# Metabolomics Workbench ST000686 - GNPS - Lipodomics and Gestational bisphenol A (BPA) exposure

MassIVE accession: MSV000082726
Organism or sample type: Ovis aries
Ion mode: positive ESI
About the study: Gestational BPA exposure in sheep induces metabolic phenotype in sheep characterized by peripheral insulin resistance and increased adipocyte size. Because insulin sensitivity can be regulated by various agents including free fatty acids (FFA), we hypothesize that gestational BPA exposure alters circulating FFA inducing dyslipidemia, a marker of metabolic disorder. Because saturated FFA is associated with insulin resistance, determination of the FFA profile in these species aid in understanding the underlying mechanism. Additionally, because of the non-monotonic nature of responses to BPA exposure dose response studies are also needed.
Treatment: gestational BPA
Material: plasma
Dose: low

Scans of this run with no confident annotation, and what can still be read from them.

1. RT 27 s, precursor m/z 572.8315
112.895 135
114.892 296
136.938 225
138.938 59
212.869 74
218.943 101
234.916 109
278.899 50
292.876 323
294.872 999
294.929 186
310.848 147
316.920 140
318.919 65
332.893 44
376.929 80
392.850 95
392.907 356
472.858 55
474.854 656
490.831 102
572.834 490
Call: Reads as inorganic or metal-containing ion. Confidence 0.80.

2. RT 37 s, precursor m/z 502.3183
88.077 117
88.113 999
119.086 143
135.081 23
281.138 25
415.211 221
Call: Fragments with one fitting formula: 119.086 C9H11+, 88.077 C4H10NO+. Formula: undetermined. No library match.

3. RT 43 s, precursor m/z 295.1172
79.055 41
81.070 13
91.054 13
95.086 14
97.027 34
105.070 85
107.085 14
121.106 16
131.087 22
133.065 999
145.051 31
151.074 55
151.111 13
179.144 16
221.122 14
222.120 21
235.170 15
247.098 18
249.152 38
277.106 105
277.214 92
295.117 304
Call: Composition C15H19O6+; not identified further. A better scan would help confirm this. Confidence 0.94.
Annotated peaks: 295.117 C15H19O6+ precursor | 277.106 C15H17O5+ (loss of H2O) | 151.074 C9H11O2+ (loss of C6H8O4) | 133.065 C9H9O+ (loss of C6H10O5) | 105.070 C8H9+ (loss of C7H10O6) | 79.055 C6H7+

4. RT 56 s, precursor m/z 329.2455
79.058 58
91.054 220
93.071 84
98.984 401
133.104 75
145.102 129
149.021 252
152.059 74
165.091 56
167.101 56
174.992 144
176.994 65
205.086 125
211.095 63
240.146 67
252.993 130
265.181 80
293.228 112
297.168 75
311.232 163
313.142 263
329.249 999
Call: Precursor loses H2O to 311.232. Fragments with one fitting formula: 93.071 C7H9+. Formula: undetermined. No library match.

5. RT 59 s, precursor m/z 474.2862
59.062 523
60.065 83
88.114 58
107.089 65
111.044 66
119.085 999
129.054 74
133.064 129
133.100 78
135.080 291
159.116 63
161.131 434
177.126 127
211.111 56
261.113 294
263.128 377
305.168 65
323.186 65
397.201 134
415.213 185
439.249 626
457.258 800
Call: Ion formula probably C27H40NO6+. Confidence 0.61.
Annotated peaks: 457.258 C27H37O6+ (loss of NH3) | 439.249 C27H35O5+ (loss of H2O + NH3) | 415.213 C24H31O6+ (loss of C3H9N) | 397.201 C24H29O5+ (loss of C3H11NO) | 323.186 C18H27O5+ (loss of C9H13NO) | 263.128 C15H19O4+ | 261.113 C15H17O4+ | 211.111 C15H15O+ | 177.126 C12H17O+ | 161.131 C12H17+ | 159.116 C12H15+ | 135.080 C9H11O+ | 133.100 C10H13+ | 133.064 C9H9O+ | 129.054 C6H9O3+ | 119.085 C9H11+ | 111.044 C6H7O2+

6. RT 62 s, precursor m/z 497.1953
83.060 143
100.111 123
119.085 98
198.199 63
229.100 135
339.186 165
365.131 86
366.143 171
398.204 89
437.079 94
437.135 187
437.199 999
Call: Fragments with one fitting formula: 119.085 C9H11+, 100.111 C6H14N+, 83.060 C4H7N2+. Formula: undetermined. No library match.

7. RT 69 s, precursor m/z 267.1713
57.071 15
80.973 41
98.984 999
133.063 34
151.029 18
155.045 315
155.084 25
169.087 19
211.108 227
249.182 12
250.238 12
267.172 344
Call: Likely Tributyl phosphate, CCCCOP(=O)(OCCCC)OCCCC (C12H27O4P, [M+H]+). Confidence 0.78.
Annotated peaks: 267.172 C12H28O4P+ precursor | 211.108 C8H20O4P+ (loss of C4H8) | 155.045 C4H12O4P+ (loss of C8H16) | 98.984 H4O4P+ (loss of C12H24) | 80.973 H2O3P+ (loss of C12H26O)
Ranked candidates for C12H27O4P [M+H]+: Tributyl phosphate, CCCCOP(=O)(OCCCC)OCCCC (78%) | Triisobutyl phosphate, CC(C)COP(=O)(OCC(C)C)OCC(C)C (6%) | something else (16%)

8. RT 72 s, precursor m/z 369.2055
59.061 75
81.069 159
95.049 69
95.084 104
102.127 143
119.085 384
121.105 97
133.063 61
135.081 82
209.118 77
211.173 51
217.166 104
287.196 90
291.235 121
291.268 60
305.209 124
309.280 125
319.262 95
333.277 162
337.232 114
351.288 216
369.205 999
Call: Ion formula probably C21H30NaO4+.

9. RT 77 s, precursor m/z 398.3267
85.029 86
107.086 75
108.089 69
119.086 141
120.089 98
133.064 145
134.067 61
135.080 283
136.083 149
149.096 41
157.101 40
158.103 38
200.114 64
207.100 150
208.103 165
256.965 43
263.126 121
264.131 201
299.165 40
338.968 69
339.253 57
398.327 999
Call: Ion formula probably C23H44NO4+. Confidence 0.57.
Annotated peaks: 398.327 C23H44NO4+ precursor | 339.253 C20H35O4+ (loss of C3H9N) | 207.100 C12H15O3+ (loss of C11H29NO) | 157.101 C12H13+ | 149.096 C10H13O+ | 135.080 C9H11O+ | 133.064 C9H9O+ | 119.086 C9H11+ | 107.086 C8H11+ | 85.029 C4H5O2+

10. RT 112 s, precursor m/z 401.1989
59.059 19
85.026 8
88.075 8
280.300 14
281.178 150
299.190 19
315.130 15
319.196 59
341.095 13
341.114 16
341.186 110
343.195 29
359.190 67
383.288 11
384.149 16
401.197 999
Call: Fragments with one fitting formula: 88.075 C4H10NO+, 59.059 C2H7N2+. Formula: undetermined. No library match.

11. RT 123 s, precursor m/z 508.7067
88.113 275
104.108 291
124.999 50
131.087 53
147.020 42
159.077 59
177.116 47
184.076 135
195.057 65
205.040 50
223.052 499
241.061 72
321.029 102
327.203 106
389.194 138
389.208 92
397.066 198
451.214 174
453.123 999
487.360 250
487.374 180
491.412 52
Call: Fragments with one fitting formula: 104.108 C5H14NO+, 88.113 C5H14N+. Possible markers: 104.108 (choline). Formula: undetermined. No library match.

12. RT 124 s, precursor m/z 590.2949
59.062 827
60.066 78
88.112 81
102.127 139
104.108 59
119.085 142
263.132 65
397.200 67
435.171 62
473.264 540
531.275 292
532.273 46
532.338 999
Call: Fragments with one fitting formula: 119.085 C9H11+, 104.108 C5H14NO+, 102.127 C6H16N+, 88.112 C5H14N+. Formula: undetermined. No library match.

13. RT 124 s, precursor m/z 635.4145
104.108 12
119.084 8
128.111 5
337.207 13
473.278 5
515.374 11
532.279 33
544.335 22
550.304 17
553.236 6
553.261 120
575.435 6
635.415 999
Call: Composition C31H64KO10+; not identified further. This ion alone may not settle the call.

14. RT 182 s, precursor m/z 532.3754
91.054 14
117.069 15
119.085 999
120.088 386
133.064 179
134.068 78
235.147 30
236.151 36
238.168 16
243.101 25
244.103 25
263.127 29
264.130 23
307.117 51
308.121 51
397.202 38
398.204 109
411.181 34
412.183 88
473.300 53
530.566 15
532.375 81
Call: Tentatively the lipid LPC O-18:0 (C26H56NO6P, [M+Na]+). This ion alone may not settle the call. Confidence 0.54.
Annotated peaks: 532.375 C26H56NNaO6P+ precursor | 473.300 C23H47NaO6P+ (loss of C3H9N) | 308.121 C10H24NNaO6P+ | 133.064 C9H9O+ | 119.085 C9H11+

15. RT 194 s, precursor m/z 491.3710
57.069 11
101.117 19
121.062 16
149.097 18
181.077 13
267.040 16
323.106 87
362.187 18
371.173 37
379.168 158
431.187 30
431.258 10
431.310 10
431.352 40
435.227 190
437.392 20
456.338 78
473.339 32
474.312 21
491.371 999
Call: Fragments with one fitting formula: 149.097 C10H13O+, 57.069 C4H9+. Formula: undetermined. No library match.

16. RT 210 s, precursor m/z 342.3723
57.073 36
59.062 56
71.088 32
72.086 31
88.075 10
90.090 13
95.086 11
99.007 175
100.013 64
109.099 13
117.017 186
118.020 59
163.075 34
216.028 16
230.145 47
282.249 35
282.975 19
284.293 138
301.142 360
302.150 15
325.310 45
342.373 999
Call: Fragments with one fitting formula: 99.007 C4H3O3+, 59.062 C2H7N2+. Formula: undetermined. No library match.

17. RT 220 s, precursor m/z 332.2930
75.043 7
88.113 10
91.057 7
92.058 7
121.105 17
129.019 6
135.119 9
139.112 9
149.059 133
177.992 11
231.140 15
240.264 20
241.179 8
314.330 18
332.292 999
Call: Ion formula probably C20H39NNaO+. This ion alone may not settle the call.

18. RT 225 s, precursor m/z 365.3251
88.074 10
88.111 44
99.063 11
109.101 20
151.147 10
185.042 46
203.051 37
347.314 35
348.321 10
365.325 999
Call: Precursor loses H2O to 347.314. Fragments with one fitting formula: 109.101 C8H13+, 88.111 C5H14N+. Formula: undetermined. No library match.

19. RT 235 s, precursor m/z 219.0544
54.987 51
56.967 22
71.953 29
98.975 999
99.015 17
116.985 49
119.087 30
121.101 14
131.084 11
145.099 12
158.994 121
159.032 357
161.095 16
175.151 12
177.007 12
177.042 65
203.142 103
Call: Reads as metal adduct ion. Confidence 0.60.

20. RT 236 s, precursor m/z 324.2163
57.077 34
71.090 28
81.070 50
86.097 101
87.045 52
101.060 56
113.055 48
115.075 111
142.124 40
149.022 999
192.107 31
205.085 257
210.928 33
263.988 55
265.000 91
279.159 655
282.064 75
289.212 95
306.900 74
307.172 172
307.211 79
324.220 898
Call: Ion formula probably C18H30NO4+. This spectrum alone may not be enough to confirm it. Confidence 0.52.
Annotated peaks: 324.220 C18H30NO4+ precursor | 279.159 C16H23O4+ (loss of C2H7N) | 149.022 C8H5O3+ (loss of C10H25NO) | 115.075 C6H11O2+ | 101.060 C5H9O2+ | 87.045 C4H7O2+ | 81.070 C6H9+
Ranked candidates for C18H26O4 [M+NH4]+: Dipentyl phthalate, CCCCCOC(=O)c1ccccc1C(=O)OCCCCC (17%) | something else (83%)

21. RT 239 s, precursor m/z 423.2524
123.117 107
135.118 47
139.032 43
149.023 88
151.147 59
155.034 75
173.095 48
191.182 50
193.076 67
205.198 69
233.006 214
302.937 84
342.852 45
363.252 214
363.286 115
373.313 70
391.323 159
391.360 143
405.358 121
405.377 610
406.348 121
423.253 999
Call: Fragments with one fitting formula: 135.118 C10H15+, 123.117 C9H15+. Formula: undetermined. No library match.

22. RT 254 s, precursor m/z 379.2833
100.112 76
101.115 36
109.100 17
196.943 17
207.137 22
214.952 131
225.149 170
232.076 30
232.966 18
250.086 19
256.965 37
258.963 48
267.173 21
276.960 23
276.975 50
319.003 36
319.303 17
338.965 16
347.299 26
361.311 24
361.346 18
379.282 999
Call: Ion formula probably C21H40NaO4+. This ion alone may not settle the call.
